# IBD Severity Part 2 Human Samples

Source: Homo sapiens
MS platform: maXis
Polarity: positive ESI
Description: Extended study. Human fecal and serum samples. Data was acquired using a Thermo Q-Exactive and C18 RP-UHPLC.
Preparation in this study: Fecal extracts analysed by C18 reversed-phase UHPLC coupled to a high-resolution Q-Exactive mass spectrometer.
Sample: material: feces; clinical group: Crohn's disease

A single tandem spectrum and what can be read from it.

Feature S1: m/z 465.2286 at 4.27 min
strong (>30%): 345.1452 [C19H17N6O+]
medium (5-30%): 138.0909 [C8H12NO+] 148.0703 166.0869 [C9H12NO2+] 180.1026 [C10H14NO2+] 188.0685 206.0820 207.0891 213.1622 253.1008 [C20H13+] 266.1028 [C14H12N5O+] 276.0665 284.1179 [C19H14N3+] 297.1241 299.1447 305.1297 308.1076 317.1481 327.1424 338.1203 384.1540 416.1709 [C23H22N5O3+]
weak (<5%): 159.0930 205.0953 220.0922 294.7736 420.1021 425.1484 463.2992
What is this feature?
Ion formula probably C24H29N6O4+.
